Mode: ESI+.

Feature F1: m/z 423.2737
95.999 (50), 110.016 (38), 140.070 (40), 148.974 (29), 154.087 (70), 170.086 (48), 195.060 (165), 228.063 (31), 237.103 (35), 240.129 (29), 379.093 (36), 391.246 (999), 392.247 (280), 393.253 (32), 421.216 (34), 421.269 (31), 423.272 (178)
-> Mass differences fit CH4O to 391.246. No formula scored well. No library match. RT 228 s.

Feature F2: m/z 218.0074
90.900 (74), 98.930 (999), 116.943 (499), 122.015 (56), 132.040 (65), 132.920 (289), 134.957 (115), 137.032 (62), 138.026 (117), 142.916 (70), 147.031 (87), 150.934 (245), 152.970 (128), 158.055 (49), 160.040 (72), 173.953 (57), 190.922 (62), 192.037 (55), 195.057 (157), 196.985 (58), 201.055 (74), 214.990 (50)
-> Reads as inorganic or metal-containing ion. RT 177 s.

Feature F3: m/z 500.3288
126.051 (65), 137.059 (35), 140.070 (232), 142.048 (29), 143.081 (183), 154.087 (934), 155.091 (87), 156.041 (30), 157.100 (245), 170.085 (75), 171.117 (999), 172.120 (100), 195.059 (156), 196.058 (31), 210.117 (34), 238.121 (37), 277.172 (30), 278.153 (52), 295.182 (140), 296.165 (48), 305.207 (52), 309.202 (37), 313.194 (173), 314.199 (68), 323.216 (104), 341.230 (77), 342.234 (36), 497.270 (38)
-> No formula scored well. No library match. RT 199 s.

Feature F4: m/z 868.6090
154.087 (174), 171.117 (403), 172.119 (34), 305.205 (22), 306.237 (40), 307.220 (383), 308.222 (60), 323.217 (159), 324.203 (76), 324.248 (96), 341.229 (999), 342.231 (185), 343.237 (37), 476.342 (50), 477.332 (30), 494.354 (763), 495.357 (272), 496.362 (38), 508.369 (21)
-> No formula scored well. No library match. RT 233 s.

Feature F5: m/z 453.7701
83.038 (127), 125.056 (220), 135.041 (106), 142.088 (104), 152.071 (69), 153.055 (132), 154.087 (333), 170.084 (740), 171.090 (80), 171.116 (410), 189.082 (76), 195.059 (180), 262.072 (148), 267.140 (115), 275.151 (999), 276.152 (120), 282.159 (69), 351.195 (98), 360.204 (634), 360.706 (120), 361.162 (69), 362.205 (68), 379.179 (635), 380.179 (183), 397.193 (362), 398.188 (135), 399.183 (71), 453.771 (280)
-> No formula scored well. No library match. RT 234 s.

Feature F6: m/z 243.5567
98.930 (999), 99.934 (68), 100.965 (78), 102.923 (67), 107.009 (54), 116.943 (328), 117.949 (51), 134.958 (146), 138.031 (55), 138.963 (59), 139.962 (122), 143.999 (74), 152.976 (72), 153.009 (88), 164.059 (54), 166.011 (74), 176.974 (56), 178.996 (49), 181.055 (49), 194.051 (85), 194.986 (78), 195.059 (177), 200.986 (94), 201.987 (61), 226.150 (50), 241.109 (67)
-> Reads as inorganic or metal-containing ion. RT 132 s.

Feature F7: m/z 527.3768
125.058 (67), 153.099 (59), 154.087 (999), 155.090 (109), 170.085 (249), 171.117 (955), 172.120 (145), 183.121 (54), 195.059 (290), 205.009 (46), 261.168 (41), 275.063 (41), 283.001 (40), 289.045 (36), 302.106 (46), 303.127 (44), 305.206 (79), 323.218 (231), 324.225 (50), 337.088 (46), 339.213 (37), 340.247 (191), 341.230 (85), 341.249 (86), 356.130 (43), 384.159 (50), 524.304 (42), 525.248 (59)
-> No formula scored well. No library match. RT 203 s.

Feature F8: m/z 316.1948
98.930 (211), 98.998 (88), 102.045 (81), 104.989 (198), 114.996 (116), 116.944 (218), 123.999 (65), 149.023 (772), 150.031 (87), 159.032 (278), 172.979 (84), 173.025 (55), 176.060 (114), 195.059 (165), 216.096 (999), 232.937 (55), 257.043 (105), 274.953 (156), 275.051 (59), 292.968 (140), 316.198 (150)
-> Tentative formulas, best first: C16H30NO3S+, score 0.09. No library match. RT 108 s.

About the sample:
Mass spectrometer: impact HD
Sample metadata: run type: blank
Study: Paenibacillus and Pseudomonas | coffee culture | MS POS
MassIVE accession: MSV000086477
